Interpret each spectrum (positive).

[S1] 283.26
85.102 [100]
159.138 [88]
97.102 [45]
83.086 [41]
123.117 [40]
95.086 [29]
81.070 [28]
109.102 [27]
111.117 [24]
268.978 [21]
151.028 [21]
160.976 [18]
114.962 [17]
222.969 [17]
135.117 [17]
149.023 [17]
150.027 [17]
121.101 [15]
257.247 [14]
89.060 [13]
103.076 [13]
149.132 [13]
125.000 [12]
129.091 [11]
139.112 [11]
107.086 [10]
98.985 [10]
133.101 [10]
Small ions: 83.086 C6H11+, 81.070 C6H9+. No formula scored well. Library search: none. It comes off at 11.7 min.

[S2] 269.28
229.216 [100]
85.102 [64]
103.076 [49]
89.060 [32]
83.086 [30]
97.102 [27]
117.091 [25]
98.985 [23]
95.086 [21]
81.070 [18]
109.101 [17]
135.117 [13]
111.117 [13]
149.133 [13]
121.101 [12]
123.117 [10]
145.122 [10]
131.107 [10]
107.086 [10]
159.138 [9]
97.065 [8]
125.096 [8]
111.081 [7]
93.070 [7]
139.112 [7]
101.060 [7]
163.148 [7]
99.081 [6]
No formula scored well. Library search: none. It comes off at 11.7 min.

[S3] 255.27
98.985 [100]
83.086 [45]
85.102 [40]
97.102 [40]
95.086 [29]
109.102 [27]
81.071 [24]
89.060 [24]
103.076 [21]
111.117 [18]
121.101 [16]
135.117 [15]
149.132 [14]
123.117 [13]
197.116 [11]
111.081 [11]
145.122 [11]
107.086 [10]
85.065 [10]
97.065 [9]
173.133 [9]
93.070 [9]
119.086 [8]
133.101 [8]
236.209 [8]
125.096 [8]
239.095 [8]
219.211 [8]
Small ions: 111.117 C8H15+, 97.102 C7H13+, 85.102 C6H13+, 85.065 C5H9O+, 83.086 C6H11+. No formula scored well. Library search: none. It comes off at 11.7 min.

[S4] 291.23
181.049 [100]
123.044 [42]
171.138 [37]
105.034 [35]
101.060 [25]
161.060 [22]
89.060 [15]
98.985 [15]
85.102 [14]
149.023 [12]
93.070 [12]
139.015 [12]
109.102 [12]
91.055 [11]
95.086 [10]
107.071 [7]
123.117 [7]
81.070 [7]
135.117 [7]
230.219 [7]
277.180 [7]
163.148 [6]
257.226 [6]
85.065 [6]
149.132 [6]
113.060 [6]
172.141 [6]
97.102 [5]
Small ions: 109.102 C8H13+, 101.060 C5H9O2+, 91.055 C7H7+, 89.060 C4H9O2+, 85.102 C6H13+. Often a marker: 89.060 (polyethylene glycol unit); isomers are possible. No formula scored well. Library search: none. It comes off at 11.7 min.

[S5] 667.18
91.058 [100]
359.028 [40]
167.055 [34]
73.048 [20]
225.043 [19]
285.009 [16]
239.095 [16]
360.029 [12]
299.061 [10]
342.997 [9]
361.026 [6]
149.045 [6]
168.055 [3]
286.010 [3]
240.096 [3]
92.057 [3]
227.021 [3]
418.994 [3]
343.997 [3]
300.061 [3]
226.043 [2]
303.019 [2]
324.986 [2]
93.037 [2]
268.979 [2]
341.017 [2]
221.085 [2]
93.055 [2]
Reads as siloxane background ion. It comes off at 11.7 min.

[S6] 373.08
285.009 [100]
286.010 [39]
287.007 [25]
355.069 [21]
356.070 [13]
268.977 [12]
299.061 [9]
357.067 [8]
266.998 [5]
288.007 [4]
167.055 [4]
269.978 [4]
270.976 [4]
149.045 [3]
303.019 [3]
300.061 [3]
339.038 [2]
Reads as siloxane background ion. It comes off at 11.7 min.

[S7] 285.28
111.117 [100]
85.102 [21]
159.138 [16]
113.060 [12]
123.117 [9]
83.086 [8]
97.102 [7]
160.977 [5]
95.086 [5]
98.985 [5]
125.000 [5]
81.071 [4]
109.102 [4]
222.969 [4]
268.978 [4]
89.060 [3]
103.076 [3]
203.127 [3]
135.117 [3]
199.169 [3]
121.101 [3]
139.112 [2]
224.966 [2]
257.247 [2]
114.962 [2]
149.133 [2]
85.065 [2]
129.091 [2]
Small ions: 111.117 C8H15+, 97.102 C7H13+, 85.102 C6H13+, 83.086 C6H11+. No formula scored well. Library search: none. It comes off at 11.7 min.

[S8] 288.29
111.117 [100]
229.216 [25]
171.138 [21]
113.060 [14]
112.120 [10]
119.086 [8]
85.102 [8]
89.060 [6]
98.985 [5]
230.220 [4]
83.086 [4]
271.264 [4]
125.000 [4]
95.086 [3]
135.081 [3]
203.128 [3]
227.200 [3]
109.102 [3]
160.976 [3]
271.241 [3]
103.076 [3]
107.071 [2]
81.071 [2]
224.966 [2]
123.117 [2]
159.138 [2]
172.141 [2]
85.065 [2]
Small ions: 89.060 C4H9O2+, 85.102 C6H13+. No formula scored well. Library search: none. It comes off at 11.8 min.

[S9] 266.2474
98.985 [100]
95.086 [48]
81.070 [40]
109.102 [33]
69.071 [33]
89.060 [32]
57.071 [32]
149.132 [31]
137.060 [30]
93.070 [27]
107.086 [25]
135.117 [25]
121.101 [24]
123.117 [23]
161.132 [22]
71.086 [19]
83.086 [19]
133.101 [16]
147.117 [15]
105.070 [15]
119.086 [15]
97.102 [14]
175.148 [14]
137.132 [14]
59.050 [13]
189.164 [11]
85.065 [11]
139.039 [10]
Small ions: 109.102 C8H13+, 95.086 C7H11+, 81.070 C6H9+, 69.071 C5H9+, 57.071 C4H9+. No formula scored well. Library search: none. It comes off at 11.8 min.

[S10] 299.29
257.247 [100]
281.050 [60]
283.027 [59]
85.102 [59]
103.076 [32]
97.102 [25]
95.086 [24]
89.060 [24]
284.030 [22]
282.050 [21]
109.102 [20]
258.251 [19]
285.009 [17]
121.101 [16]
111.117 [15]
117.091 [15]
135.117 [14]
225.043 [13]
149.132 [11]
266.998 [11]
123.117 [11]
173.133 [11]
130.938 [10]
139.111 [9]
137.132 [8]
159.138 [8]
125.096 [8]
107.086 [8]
Small ions: 97.102 C7H13+, 95.086 C7H11+, 89.060 C4H9O2+, 85.102 C6H13+. Often a marker: 89.060 (polyethylene glycol unit); isomers are possible. No formula scored well. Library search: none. It comes off at 11.8 min.

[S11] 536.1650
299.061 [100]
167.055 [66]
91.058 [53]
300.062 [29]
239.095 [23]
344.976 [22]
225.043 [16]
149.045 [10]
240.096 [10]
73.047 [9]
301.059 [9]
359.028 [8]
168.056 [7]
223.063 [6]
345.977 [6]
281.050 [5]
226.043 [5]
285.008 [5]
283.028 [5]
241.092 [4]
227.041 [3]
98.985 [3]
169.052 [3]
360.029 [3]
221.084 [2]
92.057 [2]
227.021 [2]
Reads as siloxane background ion. It comes off at 11.8 min.

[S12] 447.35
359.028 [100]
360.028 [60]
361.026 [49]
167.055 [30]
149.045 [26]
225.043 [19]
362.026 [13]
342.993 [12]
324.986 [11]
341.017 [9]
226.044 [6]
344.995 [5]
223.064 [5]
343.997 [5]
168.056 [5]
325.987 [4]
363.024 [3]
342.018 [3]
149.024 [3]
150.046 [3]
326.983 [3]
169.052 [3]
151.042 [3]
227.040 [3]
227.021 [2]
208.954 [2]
Reads as siloxane background ion. It comes off at 11.8 min.

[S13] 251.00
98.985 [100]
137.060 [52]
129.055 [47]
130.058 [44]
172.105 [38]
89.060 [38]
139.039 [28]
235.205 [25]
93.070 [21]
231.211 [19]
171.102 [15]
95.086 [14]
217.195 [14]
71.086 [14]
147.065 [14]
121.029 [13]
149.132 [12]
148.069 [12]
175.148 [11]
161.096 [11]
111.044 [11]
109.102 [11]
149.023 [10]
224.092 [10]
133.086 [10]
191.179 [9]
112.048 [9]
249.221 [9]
No formula scored well. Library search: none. It comes off at 11.8 min.

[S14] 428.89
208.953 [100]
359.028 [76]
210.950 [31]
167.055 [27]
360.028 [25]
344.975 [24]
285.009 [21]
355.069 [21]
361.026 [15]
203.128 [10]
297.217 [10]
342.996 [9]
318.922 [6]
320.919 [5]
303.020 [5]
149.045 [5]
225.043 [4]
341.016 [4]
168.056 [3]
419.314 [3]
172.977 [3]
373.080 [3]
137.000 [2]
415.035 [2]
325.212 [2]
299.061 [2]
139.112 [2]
Reads as metal adduct ion. It comes off at 11.8 min.

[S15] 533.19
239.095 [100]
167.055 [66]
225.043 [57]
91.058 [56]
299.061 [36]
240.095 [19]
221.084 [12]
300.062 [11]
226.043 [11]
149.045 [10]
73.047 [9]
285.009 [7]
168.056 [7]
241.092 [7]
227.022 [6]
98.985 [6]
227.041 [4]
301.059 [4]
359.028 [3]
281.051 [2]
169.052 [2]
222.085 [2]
Reads as siloxane background ion. It comes off at 11.8 min.

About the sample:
Organism: Theonella swinhoei
Mass spectrometer: Q Exactive
Preparation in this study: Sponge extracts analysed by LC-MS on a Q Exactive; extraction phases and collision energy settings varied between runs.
Data set: Theonella swinhoei (white chemotype)
MassIVE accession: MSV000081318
